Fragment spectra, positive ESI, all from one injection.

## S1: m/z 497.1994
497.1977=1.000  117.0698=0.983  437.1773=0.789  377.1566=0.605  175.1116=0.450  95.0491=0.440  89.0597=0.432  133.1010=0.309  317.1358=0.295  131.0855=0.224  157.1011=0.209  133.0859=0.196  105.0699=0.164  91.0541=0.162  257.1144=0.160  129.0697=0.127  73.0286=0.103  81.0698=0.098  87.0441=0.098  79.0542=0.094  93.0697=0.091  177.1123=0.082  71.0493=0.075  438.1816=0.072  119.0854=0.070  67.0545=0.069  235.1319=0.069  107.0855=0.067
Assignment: Likely formula C22H34O11 ([M+Na]+, ion C22H34NaO11+). Estimated probability 0.80. Retention time: 4.4 min.
Assigned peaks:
497.1977 = precursor
437.1773 = C20H30NaO9+ (C2H4O2 lost)
377.1566 = C18H26NaO7+
317.1358 = C16H22NaO5+
257.1144 = C14H18NaO3+
235.1319 = C14H19O3+
177.1123 = C8H17O4+
175.1116 = C12H15O+
157.1011 = C12H13+
131.0855 = C10H11+
129.0697 = C10H9+
119.0854 = C9H11+
117.0698 = C9H9+
107.0855 = C8H11+
105.0699 = C8H9+
95.0491 = C6H7O+
93.0697 = C7H9+
91.0541 = C7H7+
89.0597 = C4H9O2+
87.0441 = C4H7O2+
81.0698 = C6H9+
79.0542 = C6H7+
73.0286 = C3H5O2+
71.0493 = C4H7O+
67.0545 = C5H7+

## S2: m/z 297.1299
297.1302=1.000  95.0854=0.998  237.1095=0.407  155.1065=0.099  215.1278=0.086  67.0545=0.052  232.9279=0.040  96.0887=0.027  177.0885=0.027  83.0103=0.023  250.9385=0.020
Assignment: Likely formula C13H22O6 ([M+Na]+, ion C13H22NaO6+). Estimated probability 0.87. Retention time: 4.4 min.
Ranked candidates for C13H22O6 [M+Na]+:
(3,5-diacetyloxy-2,4-dimethylpentyl) acetate, CC(=O)OCC(C)C(OC(C)=O)C(C)COC(C)=O, p=0.05
2,2-bis(acetyloxymethyl)pentyl acetate, CCCC(COC(C)=O)(COC(C)=O)COC(C)=O, p=0.05
4,7-diacetyloxyheptyl acetate, CC(=O)OCCCC(CCCOC(C)=O)OC(C)=O, p=0.04
not listed, p=0.86
Assigned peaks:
297.1302 = precursor
237.1095 = C11H18NaO4+ (C2H4O2 lost)
215.1278 = C11H19O4+ (C2H3NaO2 lost)
155.1065 = C9H15O2+
95.0854 = C7H11+
67.0545 = C5H7+

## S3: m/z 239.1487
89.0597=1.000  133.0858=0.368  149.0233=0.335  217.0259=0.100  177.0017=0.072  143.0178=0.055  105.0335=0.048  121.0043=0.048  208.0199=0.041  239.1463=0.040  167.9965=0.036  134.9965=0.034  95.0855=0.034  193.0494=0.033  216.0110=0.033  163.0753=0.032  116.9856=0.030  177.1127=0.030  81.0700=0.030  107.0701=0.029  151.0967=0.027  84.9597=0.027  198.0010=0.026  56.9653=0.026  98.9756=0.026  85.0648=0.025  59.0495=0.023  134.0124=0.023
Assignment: [M+H]+ of C10H22O6; a weak lead is pentaethylene glycol, OCCOCCOCCOCCOCCO or something close to it. This scan alone may not settle the call. Estimated probability 0.54. Retention time: 4.4 min.
Ranked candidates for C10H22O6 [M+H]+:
pentaethylene glycol, OCCOCCOCCOCCOCCO, p=0.38
not listed, p=0.62
Assigned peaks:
239.1463 = precursor
105.0335 = C7H5O+
89.0597 = C4H9O2+

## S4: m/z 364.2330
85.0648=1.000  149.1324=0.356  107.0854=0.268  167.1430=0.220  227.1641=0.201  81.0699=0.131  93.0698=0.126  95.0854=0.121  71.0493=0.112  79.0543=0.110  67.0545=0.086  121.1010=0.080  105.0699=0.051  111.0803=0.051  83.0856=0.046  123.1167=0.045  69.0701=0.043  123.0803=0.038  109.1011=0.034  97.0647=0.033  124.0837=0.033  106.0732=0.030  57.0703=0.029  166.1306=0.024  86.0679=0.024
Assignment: Tentative composition C17H34NO7+. Estimated probability 0.63. Retention time: 4.4 min.
Assigned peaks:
227.1641 = C13H23O3+
167.1430 = C11H19O+
149.1324 = C11H17+
123.1167 = C9H15+
121.1010 = C9H13+
111.0803 = C7H11O+
107.0854 = C8H11+
105.0699 = C8H9+
95.0854 = C7H11+
93.0698 = C7H9+
85.0648 = C5H9O+
83.0856 = C6H11+
81.0699 = C6H9+
79.0543 = C6H7+
71.0493 = C4H7O+
69.0701 = C5H9+
67.0545 = C5H7+

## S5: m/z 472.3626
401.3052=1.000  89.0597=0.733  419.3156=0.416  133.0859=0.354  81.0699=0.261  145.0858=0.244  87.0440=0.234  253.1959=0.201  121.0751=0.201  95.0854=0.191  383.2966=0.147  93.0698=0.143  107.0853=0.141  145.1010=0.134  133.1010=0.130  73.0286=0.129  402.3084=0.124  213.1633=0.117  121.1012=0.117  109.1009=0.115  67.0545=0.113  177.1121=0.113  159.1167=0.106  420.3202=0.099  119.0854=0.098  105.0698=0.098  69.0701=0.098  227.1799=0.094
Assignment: [M+NH4]+ of C26H46O6; a weak lead is 27-Norcholestanehexol, CC(CCC(O)C(O)CO)C1CCC2C3C(O)CC4CC(O)CCC4(C)C3CC(O)C12C or something close to it. Estimated probability 0.51. Retention time: 4.4 min.
Ranked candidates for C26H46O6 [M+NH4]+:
27-Norcholestanehexol, CC(CCC(O)C(O)CO)C1CCC2C3C(O)CC4CC(O)CCC4(C)C3CC(O)C12C, p=0.44
not listed, p=0.56
Assigned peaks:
419.3156 = C26H43O4+ (2 H2O + NH3 lost)
401.3052 = C26H41O3+ (H9NO3 lost)
253.1959 = C19H25+
227.1799 = C17H23+
213.1633 = C16H21+
159.1167 = C12H15+
145.1010 = C11H13+
145.0858 = C7H13O3+
121.1012 = C9H13+
119.0854 = C9H11+
109.1009 = C8H13+
107.0853 = C8H11+
105.0698 = C8H9+
95.0854 = C7H11+
93.0698 = C7H9+
87.0440 = C4H7O2+
81.0699 = C6H9+
73.0286 = C3H5O2+
69.0701 = C5H9+
67.0545 = C5H7+

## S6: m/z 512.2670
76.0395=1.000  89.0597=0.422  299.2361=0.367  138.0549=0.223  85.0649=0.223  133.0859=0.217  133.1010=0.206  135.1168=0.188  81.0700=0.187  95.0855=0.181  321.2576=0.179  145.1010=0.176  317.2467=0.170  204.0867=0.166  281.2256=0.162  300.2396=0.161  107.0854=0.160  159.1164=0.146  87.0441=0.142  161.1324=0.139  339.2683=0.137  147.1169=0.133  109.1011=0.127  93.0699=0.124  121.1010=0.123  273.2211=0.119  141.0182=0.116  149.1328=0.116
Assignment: Tentative composition C26H42NO7S+. This scan alone may not settle the call. Estimated probability 0.71. Retention time: 4.4 min.
Ranked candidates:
CC(CCC(=O)NCC(=O)O)C1CCC2C3CC=C4CC(OS(=O)(=O)O)CCC4(C)C3CCC12C as [M+H]+, p=0.17
CC(CCC(=O)NCC(=O)O)C1CCC2C3C(O)CC4CC(OS(=O)(=O)O)CCC4(C)C3CCC12C as [M+H-H2O]+, p=0.03
not listed, p=0.80
Assigned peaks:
339.2683 = C24H35O+
321.2576 = C24H33+
317.2467 = C21H33O2+
299.2361 = C21H31O+
281.2256 = C21H29+
273.2211 = C19H29O+
204.0867 = C8H14NO5+
161.1324 = C12H17+
159.1164 = C12H15+
149.1328 = C11H17+
147.1169 = C11H15+
145.1010 = C11H13+
141.0182 = C6H5O4+
138.0549 = C7H8NO2+
135.1168 = C10H15+
121.1010 = C9H13+
109.1011 = C8H13+
107.0854 = C8H11+
95.0855 = C7H11+
93.0699 = C7H9+
87.0441 = C4H7O2+
85.0649 = C5H9O+
81.0700 = C6H9+
76.0395 = C2H6NO2+

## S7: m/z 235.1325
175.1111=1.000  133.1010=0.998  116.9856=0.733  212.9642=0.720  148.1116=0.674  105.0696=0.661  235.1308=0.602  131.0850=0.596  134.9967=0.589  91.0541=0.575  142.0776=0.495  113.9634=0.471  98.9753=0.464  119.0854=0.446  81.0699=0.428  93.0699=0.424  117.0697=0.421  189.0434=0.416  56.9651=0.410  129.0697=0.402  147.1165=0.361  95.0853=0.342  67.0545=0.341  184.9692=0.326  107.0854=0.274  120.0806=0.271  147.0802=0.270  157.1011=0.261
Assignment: Mass differences fit C2H4O2 to 175.1111. By mass alone: 157.1011 C12H13+, 147.1165 C11H15+, 131.0850 C10H11+, 129.0697 C10H9+, 119.0854 C9H11+, 117.0697 C9H9+, 107.0854 C8H11+, 105.0696 C8H9+, 95.0853 C7H11+, 93.0699 C7H9+, 91.0541 C7H7+, 81.0699 C6H9+, 67.0545 C5H7+. Formula: undetermined. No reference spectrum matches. Retention time: 4.4 min.

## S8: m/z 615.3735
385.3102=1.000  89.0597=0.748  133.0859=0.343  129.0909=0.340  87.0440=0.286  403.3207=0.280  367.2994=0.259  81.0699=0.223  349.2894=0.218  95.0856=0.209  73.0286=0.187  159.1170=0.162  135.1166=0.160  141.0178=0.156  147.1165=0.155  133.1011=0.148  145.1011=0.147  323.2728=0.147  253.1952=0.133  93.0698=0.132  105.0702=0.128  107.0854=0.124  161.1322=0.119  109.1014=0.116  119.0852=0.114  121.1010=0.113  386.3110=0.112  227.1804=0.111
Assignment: Likely formula C32H54O11 ([M+H]+, ion C32H55O11+). Likely class: Steroids and steroid derivatives. Estimated probability 0.89. Retention time: 4.4 min.
Assigned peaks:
403.3207 = C26H43O3+
385.3102 = C26H41O2+
323.2728 = C24H35+
253.1952 = C19H25+
161.1322 = C12H17+
159.1170 = C12H15+
147.1165 = C11H15+
145.1011 = C11H13+
141.0178 = C6H5O4+
135.1166 = C10H15+
129.0909 = C7H13O2+
121.1010 = C9H13+
119.0852 = C9H11+
109.1014 = C8H13+
107.0854 = C8H11+
105.0702 = C8H9+
95.0856 = C7H11+
93.0698 = C7H9+
89.0597 = C4H9O2+
87.0440 = C4H7O2+
81.0699 = C6H9+
73.0286 = C3H5O2+

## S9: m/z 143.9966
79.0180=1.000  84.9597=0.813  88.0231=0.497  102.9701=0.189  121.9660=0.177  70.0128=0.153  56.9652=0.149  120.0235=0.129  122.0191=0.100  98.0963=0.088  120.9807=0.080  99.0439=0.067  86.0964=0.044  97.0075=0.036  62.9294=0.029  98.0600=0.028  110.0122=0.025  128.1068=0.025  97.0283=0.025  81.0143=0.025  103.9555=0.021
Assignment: Likely inorganic or metal-containing ion. This scan alone may not settle the call. Estimated probability 0.78. Retention time: 4.4 min.

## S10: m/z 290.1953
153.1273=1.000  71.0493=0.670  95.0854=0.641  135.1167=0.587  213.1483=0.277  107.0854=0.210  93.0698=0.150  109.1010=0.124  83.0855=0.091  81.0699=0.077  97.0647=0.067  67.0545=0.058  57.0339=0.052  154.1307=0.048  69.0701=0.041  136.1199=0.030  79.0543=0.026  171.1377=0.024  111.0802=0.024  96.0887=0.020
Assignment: Likely formula C14H24O5 ([M+NH4]+, ion C14H28NO5+). Estimated probability 0.83. Retention time: 4.5 min.
Assigned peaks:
213.1483 = C12H21O3+ (C2H7NO2 lost)
153.1273 = C10H17O+
135.1167 = C10H15+
109.1010 = C8H13+
107.0854 = C8H11+
97.0647 = C6H9O+
95.0854 = C7H11+
93.0698 = C7H9+
83.0855 = C6H11+
81.0699 = C6H9+
71.0493 = C4H7O+
69.0701 = C5H9+
67.0545 = C5H7+
57.0339 = C3H5O+

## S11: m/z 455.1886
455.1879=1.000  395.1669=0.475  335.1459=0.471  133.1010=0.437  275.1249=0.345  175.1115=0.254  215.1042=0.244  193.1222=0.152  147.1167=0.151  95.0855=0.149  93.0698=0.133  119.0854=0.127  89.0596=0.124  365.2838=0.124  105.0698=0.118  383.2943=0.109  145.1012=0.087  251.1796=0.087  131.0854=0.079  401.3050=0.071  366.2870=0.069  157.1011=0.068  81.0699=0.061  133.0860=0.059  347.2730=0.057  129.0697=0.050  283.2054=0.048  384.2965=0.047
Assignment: Likely formula C20H32O10 ([M+Na]+, ion C20H32NaO10+). Estimated probability 0.77. Retention time: 4.5 min.
Ranked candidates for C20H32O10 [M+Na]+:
5,6,7,8-tetraacetyloxydodecanoic acid, CCCCC(OC(C)=O)C(OC(C)=O)C(OC(C)=O)C(CCCC(=O)O)OC(C)=O, p=0.20
not listed, p=0.80
Assigned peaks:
455.1879 = precursor
395.1669 = C18H28NaO8+ (C2H4O2 lost)
335.1459 = C16H24NaO6+
275.1249 = C14H20NaO4+
251.1796 = C19H23+
215.1042 = C12H16NaO2+
193.1222 = C12H17O2+
175.1115 = C12H15O+
157.1011 = C12H13+
147.1167 = C11H15+
145.1012 = C11H13+
131.0854 = C10H11+
129.0697 = C10H9+
119.0854 = C9H11+
105.0698 = C8H9+
95.0855 = C7H11+
93.0698 = C7H9+
89.0596 = C4H9O2+
81.0699 = C6H9+

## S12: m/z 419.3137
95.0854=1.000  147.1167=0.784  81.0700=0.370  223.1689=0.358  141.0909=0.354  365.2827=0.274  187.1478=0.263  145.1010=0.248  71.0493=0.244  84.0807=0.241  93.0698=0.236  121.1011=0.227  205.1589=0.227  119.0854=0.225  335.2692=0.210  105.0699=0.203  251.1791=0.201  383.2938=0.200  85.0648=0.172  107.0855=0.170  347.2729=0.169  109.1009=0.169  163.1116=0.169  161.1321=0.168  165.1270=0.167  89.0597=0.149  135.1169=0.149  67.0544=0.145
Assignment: Mass differences fit 2 H2O to 383.2938, 3 H2O to 365.2827. By mass alone: 165.1270 C11H17O+, 163.1116 C11H15O+, 161.1321 C12H17+, 147.1167 C11H15+, 145.1010 C11H13+, 141.0909 C8H13O2+, 135.1169 C10H15+, 121.1011 C9H13+, 119.0854 C9H11+, 109.1009 C8H13+, 107.0855 C8H11+, 105.0699 C8H9+, 95.0854 C7H11+, 93.0698 C7H9+, 89.0597 C4H9O2+, 85.0648 C5H9O+, 84.0807 C5H10N+, 81.0700 C6H9+, 71.0493 C4H7O+, 67.0544 C5H7+. Formula: undetermined. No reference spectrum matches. Retention time: 4.5 min.

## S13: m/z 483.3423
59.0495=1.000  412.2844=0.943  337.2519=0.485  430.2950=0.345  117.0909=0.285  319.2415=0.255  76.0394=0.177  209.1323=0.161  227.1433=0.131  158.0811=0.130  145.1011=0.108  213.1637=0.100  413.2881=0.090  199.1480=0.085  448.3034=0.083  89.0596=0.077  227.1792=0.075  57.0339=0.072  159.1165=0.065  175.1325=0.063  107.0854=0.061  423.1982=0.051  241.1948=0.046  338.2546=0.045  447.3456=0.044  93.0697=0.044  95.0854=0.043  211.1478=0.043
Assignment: Likely glycocholic acid, CC(CCC(=O)NCC(=O)O)C1CCC2C3C(O)CC4CC(O)CCC4(C)C3CC(O)C12C or a close isomer (C26H43NO6, [M+NH4]+). Estimated probability 0.75. Retention time: 4.5 min.
Ranked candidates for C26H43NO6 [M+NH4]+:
glycocholic acid, CC(CCC(=O)NCC(=O)O)C1CCC2C3C(O)CC4CC(O)CCC4(C)C3CC(O)C12C, p=0.08
CC(CCC(=O)NCC(=O)O)C1CCC2C3(O)CCC4CC(O)CCC4(C)C3CC(O)C12C, p=0.05
not listed, p=0.87
Assigned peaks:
430.2950 = C26H40NO4+ (2 H2O + NH3 lost)
412.2844 = C26H38NO3+ (H9NO3 lost)
337.2519 = C24H33O+
319.2415 = C24H31+
241.1948 = C18H25+
227.1792 = C17H23+
227.1433 = C16H19O+
213.1637 = C16H21+
211.1478 = C16H19+
209.1323 = C16H17+
199.1480 = C15H19+
175.1325 = C9H19O3+
159.1165 = C12H15+
158.0811 = C7H12NO3+
145.1011 = C11H13+
117.0909 = C6H13O2+
107.0854 = C8H11+
95.0854 = C7H11+
93.0697 = C7H9+
76.0394 = C2H6NO2+
59.0495 = C3H7O+
57.0339 = C3H5O+

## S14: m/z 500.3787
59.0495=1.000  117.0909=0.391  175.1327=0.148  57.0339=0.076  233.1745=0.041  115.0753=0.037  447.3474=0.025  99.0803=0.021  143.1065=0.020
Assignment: [M+NH4]+ of C24H50O9, probably PPG (8), CC(O)COC(C)COC(C)COC(C)COC(C)COC(C)COC(C)COC(C)CO. Likely class: Organooxygen compounds. Estimated probability 0.72. Retention time: 4.5 min.
Ranked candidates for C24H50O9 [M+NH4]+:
PPG (8), CC(O)COC(C)COC(C)COC(C)COC(C)COC(C)COC(C)COC(C)CO, p=0.72
CC(O)COC(C)COC(C)COC(C)COCC(C)OCC(C)OCC(C)OCC(C)O, p=0.06
not listed, p=0.22
Assigned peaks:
233.1745 = C12H25O4+
175.1327 = C9H19O3+
117.0909 = C6H13O2+
59.0495 = C3H7O+
57.0339 = C3H5O+

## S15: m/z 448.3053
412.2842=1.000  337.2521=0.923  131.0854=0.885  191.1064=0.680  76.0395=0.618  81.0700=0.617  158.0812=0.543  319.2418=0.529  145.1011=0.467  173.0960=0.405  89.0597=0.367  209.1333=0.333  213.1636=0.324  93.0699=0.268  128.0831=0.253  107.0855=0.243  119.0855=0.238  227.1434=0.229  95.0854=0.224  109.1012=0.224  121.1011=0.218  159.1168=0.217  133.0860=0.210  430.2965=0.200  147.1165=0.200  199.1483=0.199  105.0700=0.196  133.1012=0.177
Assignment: [M+H-H2O]+ of C26H43NO6; a weak lead is glycocholic acid, CC(CCC(=O)NCC(=O)O)C1CCC2C3C(O)CC4CC(O)CCC4(C)C3CC(O)C12C or something close to it. Likely class: Steroids and steroid derivatives. Estimated probability 0.69. Retention time: 4.5 min.
Assigned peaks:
430.2965 = C26H40NO4+ (H2O lost)
412.2842 = C26H38NO3+ (2 H2O lost)
337.2521 = C24H33O+
319.2418 = C24H31+
227.1434 = C16H19O+
213.1636 = C16H21+
209.1333 = C16H17+
199.1483 = C15H19+
191.1064 = C12H15O2+
173.0960 = C12H13O+
159.1168 = C12H15+
158.0812 = C7H12NO3+
147.1165 = C11H15+
145.1011 = C11H13+
131.0854 = C10H11+
121.1011 = C9H13+
119.0855 = C9H11+
109.1012 = C8H13+
107.0855 = C8H11+
105.0700 = C8H9+
95.0854 = C7H11+
93.0699 = C7H9+
81.0700 = C6H9+
76.0395 = C2H6NO2+

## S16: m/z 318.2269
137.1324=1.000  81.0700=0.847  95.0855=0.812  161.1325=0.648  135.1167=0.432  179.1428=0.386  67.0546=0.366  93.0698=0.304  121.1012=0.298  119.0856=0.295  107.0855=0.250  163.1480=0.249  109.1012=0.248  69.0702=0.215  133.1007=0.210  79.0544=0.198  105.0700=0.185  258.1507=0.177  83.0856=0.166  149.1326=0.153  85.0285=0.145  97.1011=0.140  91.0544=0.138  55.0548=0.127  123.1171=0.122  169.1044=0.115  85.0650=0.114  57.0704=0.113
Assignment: Likely formula C16H28O5 ([M+NH4]+, ion C16H32NO5+). This scan alone may not settle the call. Estimated probability 0.91. Retention time: 4.5 min.
Assigned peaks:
163.1480 = C12H19+
161.1325 = C12H17+
149.1326 = C11H17+
137.1324 = C10H17+
135.1167 = C10H15+
123.1171 = C9H15+
121.1012 = C9H13+
119.0856 = C9H11+
109.1012 = C8H13+
107.0855 = C8H11+
105.0700 = C8H9+
97.1011 = C7H13+
95.0855 = C7H11+
93.0698 = C7H9+
91.0544 = C7H7+
85.0650 = C5H9O+
85.0285 = C4H5O2+
83.0856 = C6H11+
81.0700 = C6H9+
79.0544 = C6H7+
69.0702 = C5H9+
67.0546 = C5H7+
57.0704 = C4H9+
55.0548 = C4H7+

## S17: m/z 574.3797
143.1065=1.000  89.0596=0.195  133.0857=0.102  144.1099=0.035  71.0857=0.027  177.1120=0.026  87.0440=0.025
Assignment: [M+NH4]+ of C26H52O12, probably CCCCCC(=O)OCCOCCOCCOCCOCCOCCOCCOCCOCCOCCO. Likely class: Fatty Acyls. Estimated probability 0.73. Retention time: 4.5 min.
Ranked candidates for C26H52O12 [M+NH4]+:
CCCCCC(=O)OCCOCCOCCOCCOCCOCCOCCOCCOCCOCCO, p=0.73
not listed, p=0.27
Assigned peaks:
143.1065 = C8H15O2+ (piece *CCOC(=O)CCCCC)
89.0596 = C4H9O2+ (piece *CCOCCO)

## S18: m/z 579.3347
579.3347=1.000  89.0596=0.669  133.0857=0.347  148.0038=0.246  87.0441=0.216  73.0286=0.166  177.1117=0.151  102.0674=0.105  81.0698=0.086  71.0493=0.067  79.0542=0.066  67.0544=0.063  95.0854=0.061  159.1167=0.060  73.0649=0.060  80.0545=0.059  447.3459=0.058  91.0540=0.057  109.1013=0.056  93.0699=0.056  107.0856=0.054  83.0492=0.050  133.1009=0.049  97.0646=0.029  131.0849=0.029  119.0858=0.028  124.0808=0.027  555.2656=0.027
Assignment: [M+Na]+ of C26H52O12; best candidate, uncertain: CCCCCC(=O)OCCOCCOCCOCCOCCOCCOCCOCCOCCOCCO. Another ion of the same compound would help confirm this. Estimated probability 0.68. Retention time: 4.5 min.
Assigned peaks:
579.3347 = precursor
177.1117 = C8H17O4+
159.1167 = C12H15+
131.0849 = C10H11+
119.0858 = C9H11+
109.1013 = C8H13+
107.0856 = C8H11+
97.0646 = C6H9O+
95.0854 = C7H11+
93.0699 = C7H9+
91.0540 = C7H7+
89.0596 = C4H9O2+
87.0441 = C4H7O2+
83.0492 = C5H7O+
81.0698 = C6H9+
79.0542 = C6H7+
73.0649 = C4H9O+
73.0286 = C3H5O2+
71.0493 = C4H7O+
67.0544 = C5H7+

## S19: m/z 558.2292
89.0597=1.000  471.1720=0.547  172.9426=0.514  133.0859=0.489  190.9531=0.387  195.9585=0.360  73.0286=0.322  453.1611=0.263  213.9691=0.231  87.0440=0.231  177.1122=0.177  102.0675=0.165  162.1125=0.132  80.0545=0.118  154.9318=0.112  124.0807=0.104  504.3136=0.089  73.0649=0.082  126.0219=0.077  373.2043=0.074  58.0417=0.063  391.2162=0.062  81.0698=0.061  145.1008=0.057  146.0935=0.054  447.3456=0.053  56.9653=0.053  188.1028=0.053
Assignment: By mass alone: 162.1125 C7H16NO3+, 145.1008 C11H13+, 89.0597 C4H9O2+, 87.0440 C4H7O2+, 81.0698 C6H9+, 73.0649 C4H9O+, 73.0286 C3H5O2+. Formula: undetermined. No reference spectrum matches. Retention time: 4.5 min.

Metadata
Organism or sample type: Homo sapiens
Mass spectrometer: Q Exactive
Study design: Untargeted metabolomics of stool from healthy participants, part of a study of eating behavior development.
Clinical group: healthy
Extract: ethanol-water (9:1)
Method: C18 RP-UHPLC, Q Exactive, positive mode
Material: stool
Dataset: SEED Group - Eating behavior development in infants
Tags: Metabolomics
